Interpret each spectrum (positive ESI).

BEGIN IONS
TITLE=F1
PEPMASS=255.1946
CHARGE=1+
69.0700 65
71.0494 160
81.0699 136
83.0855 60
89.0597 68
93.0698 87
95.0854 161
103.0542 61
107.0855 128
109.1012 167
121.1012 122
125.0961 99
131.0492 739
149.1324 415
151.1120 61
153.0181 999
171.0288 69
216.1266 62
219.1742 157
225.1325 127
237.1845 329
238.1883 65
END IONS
Tentative composition C15H27O3+. tR 4.5 min.

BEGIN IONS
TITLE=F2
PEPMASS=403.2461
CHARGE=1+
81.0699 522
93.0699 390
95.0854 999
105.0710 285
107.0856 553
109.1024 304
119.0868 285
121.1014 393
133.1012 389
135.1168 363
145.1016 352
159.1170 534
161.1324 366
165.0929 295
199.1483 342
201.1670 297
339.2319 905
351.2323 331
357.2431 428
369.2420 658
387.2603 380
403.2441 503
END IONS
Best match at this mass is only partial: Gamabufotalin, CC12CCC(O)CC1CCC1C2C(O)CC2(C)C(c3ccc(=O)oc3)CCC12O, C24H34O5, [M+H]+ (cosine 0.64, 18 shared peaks). Candidate ion formulas, none certain: C24H35O5+, score 0.77. Top candidate: [M+H]+ of C24H34O5. Under C24H35O5+: peaks explained: 357.2431 C23H33O3+, 339.2319 C23H31O2+, 199.1483 C15H19+, 161.1324 C12H17+, 159.1170 C12H15+, 145.1016 C11H13+, 135.1168 C10H15+, 133.1012 C10H13+, 121.1014 C9H13+, 107.0856 C8H11+, 95.0854 C7H11+, 93.0699 C7H9+, 81.0699 C6H9+. Neutral losses: CH2O2 + H2O to 339.2319. tR 4.6 min.

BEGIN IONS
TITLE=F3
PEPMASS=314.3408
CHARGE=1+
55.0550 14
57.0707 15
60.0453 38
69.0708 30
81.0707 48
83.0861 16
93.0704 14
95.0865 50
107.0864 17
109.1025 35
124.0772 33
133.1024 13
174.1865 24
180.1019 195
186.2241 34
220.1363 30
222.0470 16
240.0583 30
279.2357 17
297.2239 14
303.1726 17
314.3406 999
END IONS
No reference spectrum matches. Formula: undetermined. By mass alone: 107.0864 C8H11+, 95.0865 C7H11+, 93.0704 C7H9+, 83.0861 C6H11+, 81.0707 C6H9+, 69.0708 C5H9+, 60.0453 C2H6NO+, 57.0707 C4H9+, 55.0550 C4H7+. tR 4.6 min.

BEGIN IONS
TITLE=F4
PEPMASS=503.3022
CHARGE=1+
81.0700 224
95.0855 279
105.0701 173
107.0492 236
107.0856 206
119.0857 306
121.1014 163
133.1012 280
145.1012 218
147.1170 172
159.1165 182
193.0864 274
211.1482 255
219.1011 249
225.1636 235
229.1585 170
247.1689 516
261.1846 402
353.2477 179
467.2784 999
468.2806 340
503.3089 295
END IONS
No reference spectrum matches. Candidate ion formulas, none certain: C29H43O7+, score 0.26. By mass alone: 159.1165 C12H15+, 147.1170 C11H15+, 145.1012 C11H13+, 133.1012 C10H13+, 121.1014 C9H13+, 119.0857 C9H11+, 107.0856 C8H11+, 105.0701 C8H9+, 95.0855 C7H11+, 81.0700 C6H9+. tR 4.7 min.

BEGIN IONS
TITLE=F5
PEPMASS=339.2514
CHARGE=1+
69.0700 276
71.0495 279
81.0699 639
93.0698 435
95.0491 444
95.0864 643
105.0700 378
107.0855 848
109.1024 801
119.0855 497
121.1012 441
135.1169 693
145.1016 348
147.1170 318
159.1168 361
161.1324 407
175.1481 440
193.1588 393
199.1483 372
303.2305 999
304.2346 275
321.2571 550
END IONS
Likely formula C20H34O4 ([M+H]+, ion C20H35O4+). Estimated probability 0.79. tR 4.8 min.
Fragment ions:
  303.2305 C20H31O2+ (2 H2O lost)
  193.1588 C13H21O+
  175.1481 C13H19+
  161.1324 C12H17+
  159.1168 C12H15+
  147.1170 C11H15+
  145.1016 C11H13+
  135.1169 C10H15+
  121.1012 C9H13+
  119.0855 C9H11+
  107.0855 C8H11+
  105.0700 C8H9+
  95.0864 C7H11+
  95.0491 C6H7O+
  93.0698 C7H9+
  81.0699 C6H9+
  71.0495 C4H7O+
  69.0700 C5H9+

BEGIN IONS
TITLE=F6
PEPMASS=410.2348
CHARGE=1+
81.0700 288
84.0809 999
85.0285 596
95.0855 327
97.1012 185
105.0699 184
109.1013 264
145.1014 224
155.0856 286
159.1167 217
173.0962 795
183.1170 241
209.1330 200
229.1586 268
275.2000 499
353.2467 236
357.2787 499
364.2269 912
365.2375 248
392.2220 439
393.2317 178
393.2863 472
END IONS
Tentative composition C25H32NO4+. This scan alone may not settle the call. Estimated probability 0.80. tR 5.2 min.
Fragment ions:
  393.2317 C25H31NO3+•
  392.2220 C25H30NO3+ (H2O lost)
  364.2269 C24H30NO2+ (CH2O2 lost)
  275.2000 C18H27O2+
  229.1586 C16H21O+
  209.1330 C16H17+
  183.1170 C14H15+
  173.0962 C12H13O+
  159.1167 C12H15+
  155.0856 C12H11+
  145.1014 C11H13+
  109.1013 C8H13+
  105.0699 C8H9+
  97.1012 C7H13+
  95.0855 C7H11+
  85.0285 C4H5O2+
  84.0809 C5H10N+
  81.0700 C6H9+

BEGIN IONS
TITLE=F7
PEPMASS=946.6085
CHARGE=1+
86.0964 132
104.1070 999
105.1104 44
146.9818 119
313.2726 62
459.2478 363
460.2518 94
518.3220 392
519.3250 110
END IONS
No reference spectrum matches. Formula: undetermined. By mass alone: 104.1070 C5H14NO+, 86.0964 C5H12N+. Commonly read as 104.1070 (choline), though other structures fit. tR 5.2 min.

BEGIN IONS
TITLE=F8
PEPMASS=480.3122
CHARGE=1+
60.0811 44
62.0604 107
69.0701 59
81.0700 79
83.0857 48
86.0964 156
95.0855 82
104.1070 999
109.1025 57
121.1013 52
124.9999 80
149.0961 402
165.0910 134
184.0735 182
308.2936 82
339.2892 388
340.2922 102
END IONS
Tentative composition C23H47NO7P+. Class: Glycerophospholipids. Estimated probability 0.80. tR 5.3 min.
Fragment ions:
  339.2892 C21H39O3+
  308.2936 C20H38NO+
  184.0735 C5H15NO4P+
  165.0910 C10H13O2+
  149.0961 C10H13O+
  124.9999 C2H6O4P+
  121.1013 C9H13+
  104.1070 C5H14NO+
  95.0855 C7H11+
  86.0964 C5H12N+
  83.0857 C6H11+
  81.0700 C6H9+
  69.0701 C5H9+
  62.0604 C2H8NO+
  60.0811 C3H10N+

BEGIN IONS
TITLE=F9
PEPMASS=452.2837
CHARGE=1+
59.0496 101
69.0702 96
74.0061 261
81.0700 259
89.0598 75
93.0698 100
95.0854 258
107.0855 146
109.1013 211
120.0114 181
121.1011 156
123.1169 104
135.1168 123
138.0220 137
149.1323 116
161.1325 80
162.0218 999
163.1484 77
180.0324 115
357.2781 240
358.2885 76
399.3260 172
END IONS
[M+H]+ of C25H41NO4S; best candidate, uncertain: CC(=O)NC(CS(=O)CC=C(C)CCC=C(C)CCC=C(C)CCC=C(C)C)C(=O)O. Estimated probability 0.50. tR 5.4 min.
Possible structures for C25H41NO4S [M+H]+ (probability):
  0.50 CC(=O)NC(CS(=O)CC=C(C)CCC=C(C)CCC=C(C)CCC=C(C)C)C(=O)O
  0.50 not listed
Fragment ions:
  357.2781 C24H37O2+ (CH5NO2S lost)
  180.0324 C5H10NO4S+
  163.1484 C12H19+
  162.0218 C5H8NO3S+
  161.1325 C12H17+
  149.1323 C11H17+
  138.0220 C3H8NO3S+
  135.1168 C10H15+
  123.1169 C9H15+
  121.1011 C9H13+
  120.0114 C3H6NO2S+
  109.1013 C8H13+
  107.0855 C8H11+
  95.0854 C7H11+
  93.0698 C7H9+
  81.0700 C6H9+
  74.0061 C2H4NS+
  69.0702 C5H9+
  59.0496 C3H7O+

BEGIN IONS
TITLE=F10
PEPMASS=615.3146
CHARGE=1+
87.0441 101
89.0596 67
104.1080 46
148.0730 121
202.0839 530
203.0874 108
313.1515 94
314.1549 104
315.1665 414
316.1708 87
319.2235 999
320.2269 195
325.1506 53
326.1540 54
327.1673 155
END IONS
Tentative composition C33H44N4NaO6+. This scan alone may not settle the call. Estimated probability 0.74. tR 5.4 min.
Possible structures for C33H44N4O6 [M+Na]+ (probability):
  0.23 Urobilinogen, CCC1=C(C)C(Cc2[nH]c(Cc3[nH]c(CC4NC(=O)C(C)=C4CC)c(C)c3CCC(=O)O)c(CCC(=O)O)c2C)NC1=O
  0.77 not listed
Fragment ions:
  326.1540 C23H20NO+
  314.1549 C22H20NO+
  202.0839 C10H13NNaO2+
  148.0730 C7H11NNaO+
  104.1080 C5H14NO+
  87.0441 C4H7O2+

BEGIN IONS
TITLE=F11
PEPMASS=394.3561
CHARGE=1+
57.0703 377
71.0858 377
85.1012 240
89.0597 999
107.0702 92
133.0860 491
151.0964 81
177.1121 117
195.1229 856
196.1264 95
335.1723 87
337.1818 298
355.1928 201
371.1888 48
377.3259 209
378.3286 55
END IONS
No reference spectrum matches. Formula: undetermined. By mass alone: 107.0702 C4H11O3+, 89.0597 C4H9O2+, 85.1012 C6H13+, 71.0858 C5H11+, 57.0703 C4H9+. Commonly read as 89.0597 (polyethylene glycol unit), though other structures fit. tR 5.6 min.

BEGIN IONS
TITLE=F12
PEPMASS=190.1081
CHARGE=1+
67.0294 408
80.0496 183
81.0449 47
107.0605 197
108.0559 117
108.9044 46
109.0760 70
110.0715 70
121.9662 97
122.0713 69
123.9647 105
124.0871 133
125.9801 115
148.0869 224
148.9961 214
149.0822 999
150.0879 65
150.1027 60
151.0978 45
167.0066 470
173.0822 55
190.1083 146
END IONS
Tentative composition C9H12N5+. Estimated probability 0.66. tR 6.6 min.
Fragment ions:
  190.1083 C9H12N5+ (precursor)
  173.0822 C9H9N4+ (NH3 lost)
  151.0978 C7H11N4+ (C2HN lost)
  150.1027 C8H12N3+ (CN2 lost)
  149.0822 C7H9N4+ (C2H3N lost)
  148.0869 C8H10N3+ (CH2N2 lost)
  124.0871 C6H10N3+ (C3H2N2 lost)
  122.0713 C6H8N3+ (C3H4N2 lost)
  110.0715 C5H8N3+ (C4H4N2 lost)
  109.0760 C6H9N2+ (C3H3N3 lost)
  108.0559 C5H6N3+ (C4H6N2 lost)
  107.0605 C6H7N2+ (C3H5N3 lost)
  81.0449 C4H5N2+
  80.0496 C5H6N+
  67.0294 C3H3N2+

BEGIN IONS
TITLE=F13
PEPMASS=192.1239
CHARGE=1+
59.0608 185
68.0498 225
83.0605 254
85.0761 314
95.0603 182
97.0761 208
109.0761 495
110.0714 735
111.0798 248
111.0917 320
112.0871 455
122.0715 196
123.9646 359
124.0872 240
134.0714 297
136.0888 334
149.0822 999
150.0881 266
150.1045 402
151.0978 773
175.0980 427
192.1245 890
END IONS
Tentative composition C9H14N5+. Estimated probability 0.88. tR 6.8 min.
Fragment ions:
  192.1245 C9H14N5+ (precursor)
  175.0980 C9H11N4+ (NH3 lost)
  151.0978 C7H11N4+ (C2H3N lost)
  149.0822 C7H9N4+ (C2H5N lost)
  134.0714 C7H8N3+ (C2H6N2 lost)
  124.0872 C6H10N3+ (C3H4N2 lost)
  122.0715 C6H8N3+ (C3H6N2 lost)
  112.0871 C5H10N3+ (C4H4N2 lost)
  111.0917 C6H11N2+ (C3H3N3 lost)
  110.0714 C5H8N3+ (C4H6N2 lost)
  109.0761 C6H9N2+ (C3H5N3 lost)
  97.0761 C5H9N2+ (C4H5N3 lost)
  95.0603 C5H7N2+ (C4H7N3 lost)
  85.0761 C4H9N2+
  83.0605 C4H7N2+
  68.0498 C4H6N+
  59.0608 C2H7N2+

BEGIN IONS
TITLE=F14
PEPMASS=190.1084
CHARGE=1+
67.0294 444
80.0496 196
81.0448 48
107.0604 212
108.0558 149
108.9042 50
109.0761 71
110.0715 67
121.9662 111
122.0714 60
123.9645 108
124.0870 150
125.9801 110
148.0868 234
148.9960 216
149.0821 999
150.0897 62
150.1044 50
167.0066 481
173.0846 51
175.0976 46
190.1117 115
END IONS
Tentative composition C9H12N5+. Estimated probability 0.66. tR 7.0 min.
Fragment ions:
  149.0821 C7H9N4+ (C2H3N lost)
  148.0868 C8H10N3+ (CH2N2 lost)
  124.0870 C6H10N3+ (C3H2N2 lost)
  122.0714 C6H8N3+ (C3H4N2 lost)
  110.0715 C5H8N3+ (C4H4N2 lost)
  109.0761 C6H9N2+ (C3H3N3 lost)
  108.0558 C5H6N3+ (C4H6N2 lost)
  107.0604 C6H7N2+ (C3H5N3 lost)
  81.0448 C4H5N2+
  80.0496 C5H6N+
  67.0294 C3H3N2+

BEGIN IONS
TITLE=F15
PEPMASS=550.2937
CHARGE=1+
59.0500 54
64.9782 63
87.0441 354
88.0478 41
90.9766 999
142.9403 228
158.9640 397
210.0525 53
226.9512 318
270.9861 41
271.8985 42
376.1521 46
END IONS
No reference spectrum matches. Candidate ion formulas, none certain: C24H50NNaO7PS+, score 0.13. By mass alone: 87.0441 C4H7O2+, 59.0500 C3H7O+. tR 7.7 min.

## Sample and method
Sample origin: Mus musculus
Mass spectrometer: Q-Exactive
Preparation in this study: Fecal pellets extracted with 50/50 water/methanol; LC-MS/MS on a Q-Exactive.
This injection: latitude and longitude as deposited: 32.84 N, 117.26 W; time: collection 8; extract: 50/50 water/methanol; material: feces; dose: 4 weeks; medium: high-fat diet; treatment: room air control; cage: 12; setting: On counter; genotype: LDLR knockout
Project: Mouse Fecal Metabolites
MassIVE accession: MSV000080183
